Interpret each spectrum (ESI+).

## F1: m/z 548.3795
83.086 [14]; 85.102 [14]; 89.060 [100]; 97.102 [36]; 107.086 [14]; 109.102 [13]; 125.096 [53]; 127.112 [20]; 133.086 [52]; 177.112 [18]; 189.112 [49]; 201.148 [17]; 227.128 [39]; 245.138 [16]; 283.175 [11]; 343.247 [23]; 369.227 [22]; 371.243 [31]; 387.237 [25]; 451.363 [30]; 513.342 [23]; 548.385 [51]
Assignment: Mass differences fit H2O + NH3 to 513.342. Formula candidates: C28H54NO9+, score 0.77. If C28H54NO9+: peaks explained: 513.342 C28H49O8+, 451.363 C24H51O7+, 387.237 C20H35O7+, 371.243 C20H35O6+, 343.247 C19H35O5+, 283.175 C12H27O7+, 245.138 C12H21O5+, 227.128 C12H19O4+, 201.148 C11H21O3+, 189.112 C9H17O4+, 177.112 C8H17O4+, 133.086 C6H13O3+, 127.112 C8H15O+, 125.096 C8H13O+, 109.102 C8H13+, 107.086 C8H11+, 97.102 C7H13+, 89.060 C4H9O2+, 85.102 C6H13+, 83.086 C6H11+. Retention time: 5.4 min.

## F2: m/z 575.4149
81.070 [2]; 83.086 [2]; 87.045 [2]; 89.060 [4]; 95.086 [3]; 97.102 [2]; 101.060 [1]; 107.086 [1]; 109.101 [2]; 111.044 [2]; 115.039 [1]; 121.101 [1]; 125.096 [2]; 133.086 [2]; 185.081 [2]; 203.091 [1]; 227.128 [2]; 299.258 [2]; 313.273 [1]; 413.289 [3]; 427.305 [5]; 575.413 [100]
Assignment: Tentative composition C29H60NaO9+. Another ion of the same compound would help confirm this. (p = 0.62). Retention time: 5.7 min.
Annotated peaks: 81.070 C6H9+ | 83.086 C6H11+ | 87.045 C4H7O2+ | 89.060 C4H9O2+ | 95.086 C7H11+ | 97.102 C7H13+ | 101.060 C5H9O2+ | 107.086 C8H11+ | 109.101 C8H13+ | 111.044 C6H7O2+ | 115.039 C5H7O3+ | 121.101 C9H13+ | 125.096 C8H13O+ | 133.086 C6H13O3+ | 185.081 C9H13O4+ | 203.091 C9H15O5+ | 227.128 C12H19O4+ | 299.258 C18H35O3+ | 313.273 C19H37O3+ | 413.289 C21H42NaO6+ | 427.305 C22H44NaO6+ | 575.413 precursor

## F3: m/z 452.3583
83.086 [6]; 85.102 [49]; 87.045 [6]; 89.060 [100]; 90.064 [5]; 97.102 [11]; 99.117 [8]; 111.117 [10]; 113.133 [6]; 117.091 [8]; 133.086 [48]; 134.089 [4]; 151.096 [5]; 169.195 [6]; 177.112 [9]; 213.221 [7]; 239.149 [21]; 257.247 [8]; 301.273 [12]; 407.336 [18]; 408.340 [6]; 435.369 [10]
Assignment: C23H50NO7+; most likely C23H46O7 as [M+NH4]+. No structure assigned. Likely class: Carboxylic acids and derivatives. (p = 0.74). Retention time: 5.7 min.
Annotated peaks: 83.086 C6H11+ | 85.102 C6H13+ | 87.045 C4H7O2+ | 89.060 C4H9O2+ | 97.102 C7H13+ | 99.117 C7H15+ | 111.117 C8H15+ | 113.133 C8H17+ | 117.091 C6H13O2+ | 133.086 C6H13O3+ | 151.096 C6H15O4+ | 169.195 C12H25+ | 177.112 C8H17O4+ | 213.221 C14H29O+ | 239.149 C10H23O6+ | 257.247 C16H33O2+ | 301.273 C18H37O3+ | 407.336 C22H47O6+

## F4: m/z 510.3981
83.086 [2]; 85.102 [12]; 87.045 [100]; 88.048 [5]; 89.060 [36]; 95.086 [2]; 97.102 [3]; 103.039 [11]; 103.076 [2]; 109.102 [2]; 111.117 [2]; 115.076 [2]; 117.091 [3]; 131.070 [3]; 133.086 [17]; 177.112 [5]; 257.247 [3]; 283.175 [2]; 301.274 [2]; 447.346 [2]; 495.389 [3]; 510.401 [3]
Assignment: [M+NH4]+ of C26H52O8; a weak lead is CCCCCCCCCCCCOCCOCCOCCOCCOCCOCCOC(C)=O or something close to it. (p = 0.53). Retention time: 5.7 min.
Annotated peaks: 85.102 C6H13+ | 87.045 C4H7O2+ | 89.060 C4H9O2+ | 103.039 C4H7O3+ | 133.086 C6H13O3+ | 177.112 C8H17O4+ | 510.401 precursor
Candidates for C26H52O8 [M+NH4]+, with the chance of each: CCCCCCCCCCCCOCCOCCOCCOCCOCCOCCOC(C)=O 53% | not listed 47%

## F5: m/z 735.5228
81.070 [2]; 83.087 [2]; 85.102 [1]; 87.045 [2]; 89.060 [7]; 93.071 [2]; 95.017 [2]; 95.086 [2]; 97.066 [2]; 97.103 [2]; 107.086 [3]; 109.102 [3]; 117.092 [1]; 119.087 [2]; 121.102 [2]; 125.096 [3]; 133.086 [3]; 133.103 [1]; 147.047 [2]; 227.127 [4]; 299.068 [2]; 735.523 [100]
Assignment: [M+Na]+ of C37H76O12; a weak lead is CCCCCCCCCCCCCCCOCCOCCOCCOCCOCCOCCOCCOCCOCCOCCOCCO or something close to it. Another ion of the same compound would help confirm this. (p = 0.51). Retention time: 5.7 min.
Annotated peaks: 81.070 C6H9+ | 89.060 C4H9O2+ | 95.086 C7H11+ | 107.086 C8H11+ | 109.102 C8H13+ | 117.092 C6H13O2+ | 121.102 C9H13+ | 125.096 C8H13O+ | 133.086 C6H13O3+ | 227.127 C12H19O4+ | 735.523 precursor

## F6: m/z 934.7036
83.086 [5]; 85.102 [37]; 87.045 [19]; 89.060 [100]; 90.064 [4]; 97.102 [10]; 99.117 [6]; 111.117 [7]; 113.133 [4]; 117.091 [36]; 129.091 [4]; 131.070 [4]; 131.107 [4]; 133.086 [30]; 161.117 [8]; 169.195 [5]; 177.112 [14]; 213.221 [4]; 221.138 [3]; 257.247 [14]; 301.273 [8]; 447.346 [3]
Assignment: C47H100NO16+; most likely C47H96O16 as [M+NH4]+. No structure assigned. (p = 0.81). Retention time: 5.8 min.
Annotated peaks: 83.086 C6H11+ | 85.102 C6H13+ | 87.045 C4H7O2+ | 89.060 C4H9O2+ | 97.102 C7H13+ | 99.117 C7H15+ | 111.117 C8H15+ | 113.133 C8H17+ | 117.091 C6H13O2+ | 129.091 C7H13O2+ | 133.086 C6H13O3+ | 161.117 C8H17O3+ | 169.195 C12H25+ | 177.112 C8H17O4+ | 213.221 C14H29O+ | 257.247 C16H33O2+ | 301.273 C18H37O3+

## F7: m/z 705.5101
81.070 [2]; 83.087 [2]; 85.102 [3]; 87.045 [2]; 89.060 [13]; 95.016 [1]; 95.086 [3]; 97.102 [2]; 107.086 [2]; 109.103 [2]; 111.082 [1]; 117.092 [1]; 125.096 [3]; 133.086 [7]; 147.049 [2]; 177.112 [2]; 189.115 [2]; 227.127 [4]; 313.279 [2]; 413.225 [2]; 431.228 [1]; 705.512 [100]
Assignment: C36H74NaO11+; most likely C36H74O11 as [M+Na]+. No structure assigned. Another ion of the same compound would help confirm this. (p = 0.89). Retention time: 5.9 min.
Annotated peaks: 81.070 C6H9+ | 85.102 C6H13+ | 87.045 C4H7O2+ | 89.060 C4H9O2+ | 95.086 C7H11+ | 97.102 C7H13+ | 107.086 C8H11+ | 125.096 C8H13O+ | 133.086 C6H13O3+ | 177.112 C8H17O4+ | 227.127 C12H19O4+ | 705.512 precursor

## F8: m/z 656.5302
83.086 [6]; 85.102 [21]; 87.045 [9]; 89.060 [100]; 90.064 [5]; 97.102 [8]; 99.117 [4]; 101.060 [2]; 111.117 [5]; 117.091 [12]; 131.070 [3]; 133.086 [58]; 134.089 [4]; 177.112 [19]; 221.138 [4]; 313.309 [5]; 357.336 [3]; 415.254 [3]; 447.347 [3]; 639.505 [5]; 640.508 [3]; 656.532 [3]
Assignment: [M+NH4]+ of C34H70O10; a weak lead is CCCCCCCCCCCCCCCCOCCOCCOCCOCCOCCOCCOCCOCCOCCO or something close to it. (p = 0.66). Retention time: 6.0 min.
Annotated peaks: 83.086 C6H11+ | 85.102 C6H13+ | 87.045 C4H7O2+ | 97.102 C7H13+ | 111.117 C8H15+ | 117.091 C6H13O2+ | 313.309 C20H41O2+ | 639.505 C34H71O10+ | 656.532 precursor
Candidates for C34H70O10 [M+NH4]+, with the chance of each: CCCCCCCCCCCCCCCCOCCOCCOCCOCCOCCOCCOCCOCCOCCO 66% | not listed 34%

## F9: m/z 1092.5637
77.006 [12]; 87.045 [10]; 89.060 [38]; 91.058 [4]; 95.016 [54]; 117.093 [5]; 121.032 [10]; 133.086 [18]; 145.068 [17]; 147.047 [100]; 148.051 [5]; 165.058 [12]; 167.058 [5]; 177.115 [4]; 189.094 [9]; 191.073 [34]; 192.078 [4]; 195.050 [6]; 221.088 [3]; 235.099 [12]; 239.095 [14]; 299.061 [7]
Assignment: By mass alone: 133.086 C6H13O3+, 89.060 C4H9O2+, 87.045 C4H7O2+. Commonly read as 133.086 (polyethylene glycol unit), 89.060 (polyethylene glycol unit), though other structures fit. Retention time: 6.2 min.

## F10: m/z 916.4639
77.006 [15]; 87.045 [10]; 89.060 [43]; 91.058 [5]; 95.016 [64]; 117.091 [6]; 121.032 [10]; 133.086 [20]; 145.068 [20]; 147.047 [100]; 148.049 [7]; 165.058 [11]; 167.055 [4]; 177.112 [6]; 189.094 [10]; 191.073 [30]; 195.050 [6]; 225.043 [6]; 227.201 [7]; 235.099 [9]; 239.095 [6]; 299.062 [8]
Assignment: By mass alone: 133.086 C6H13O3+, 117.091 C6H13O2+, 89.060 C4H9O2+, 87.045 C4H7O2+. Commonly read as 133.086 (polyethylene glycol unit), 89.060 (polyethylene glycol unit), though other structures fit. Retention time: 6.3 min.

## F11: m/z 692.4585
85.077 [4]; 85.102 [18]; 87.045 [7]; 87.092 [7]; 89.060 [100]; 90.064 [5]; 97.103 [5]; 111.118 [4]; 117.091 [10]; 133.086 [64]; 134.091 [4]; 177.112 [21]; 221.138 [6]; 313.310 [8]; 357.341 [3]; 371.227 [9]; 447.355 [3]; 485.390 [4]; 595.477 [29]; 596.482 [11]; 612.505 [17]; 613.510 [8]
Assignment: Tentative composition C35H66NO12+. The call may need more than this one scan. (p = 0.58). Retention time: 6.5 min.
Annotated peaks: 85.102 C6H13+ | 87.045 C4H7O2+ | 89.060 C4H9O2+ | 117.091 C6H13O2+ | 133.086 C6H13O3+ | 177.112 C8H17O4+ | 221.138 C10H21O5+ | 313.310 C20H41O2+ | 371.227 C16H35O9+
Candidates for C35H62O12 [M+NH4]+, with the chance of each: CCCCCCCCc1ccc(OCCOCCOCCOCCOCCOCCOCCOCCOCCOCCC(=O)O)cc1 10% | CCCCCCCCc1ccc(OCCOCCOCCOCCOCCOCCOCCOCCOCCOCC(=O)OC)cc1 3% | not listed 87%

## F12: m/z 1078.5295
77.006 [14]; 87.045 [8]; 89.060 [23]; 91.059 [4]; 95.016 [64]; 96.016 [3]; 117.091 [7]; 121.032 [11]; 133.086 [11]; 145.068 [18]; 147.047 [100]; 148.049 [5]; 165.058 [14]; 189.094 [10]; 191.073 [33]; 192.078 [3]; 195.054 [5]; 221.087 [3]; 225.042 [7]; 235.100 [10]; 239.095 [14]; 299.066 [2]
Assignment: By mass alone: 133.086 C6H13O3+, 117.091 C6H13O2+, 89.060 C4H9O2+, 87.045 C4H7O2+. Commonly read as 89.060 (polyethylene glycol unit), though other structures fit. Retention time: 6.6 min.

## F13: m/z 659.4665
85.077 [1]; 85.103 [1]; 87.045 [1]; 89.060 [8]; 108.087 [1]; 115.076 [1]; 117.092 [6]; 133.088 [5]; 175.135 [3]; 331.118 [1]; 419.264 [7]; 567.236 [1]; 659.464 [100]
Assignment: By mass alone: 89.060 C4H9O2+, 85.077 C4H9N2+. Commonly read as 89.060 (polyethylene glycol unit), though other structures fit. Retention time: 7.2 min.

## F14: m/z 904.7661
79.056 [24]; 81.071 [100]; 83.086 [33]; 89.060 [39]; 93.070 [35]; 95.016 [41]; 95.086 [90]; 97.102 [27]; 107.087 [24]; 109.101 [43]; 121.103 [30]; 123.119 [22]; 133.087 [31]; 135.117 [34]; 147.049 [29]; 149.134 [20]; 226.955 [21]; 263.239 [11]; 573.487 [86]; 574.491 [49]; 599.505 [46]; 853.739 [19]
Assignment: By mass alone: 135.117 C10H15+, 109.101 C8H13+, 95.086 C7H11+, 93.070 C7H9+, 89.060 C4H9O2+, 83.086 C6H11+, 81.071 C6H9+. Commonly read as 89.060 (polyethylene glycol unit), though other structures fit. Retention time: 7.7 min.

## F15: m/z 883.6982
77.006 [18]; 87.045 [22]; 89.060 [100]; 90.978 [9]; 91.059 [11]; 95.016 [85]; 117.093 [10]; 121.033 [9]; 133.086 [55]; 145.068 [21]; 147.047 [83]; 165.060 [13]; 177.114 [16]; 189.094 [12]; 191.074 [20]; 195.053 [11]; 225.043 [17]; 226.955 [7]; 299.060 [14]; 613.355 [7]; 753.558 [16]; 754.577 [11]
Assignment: By mass alone: 133.086 C6H13O3+, 89.060 C4H9O2+, 87.045 C4H7O2+. Commonly read as 133.086 (polyethylene glycol unit), 89.060 (polyethylene glycol unit), though other structures fit. Retention time: 7.7 min.

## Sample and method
Source given for the study: environmental samples
Acquired on: Q-Exactive
Preparation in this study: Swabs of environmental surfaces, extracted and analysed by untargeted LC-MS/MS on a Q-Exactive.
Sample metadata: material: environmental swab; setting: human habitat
Project: MS Human Habitat Group 2
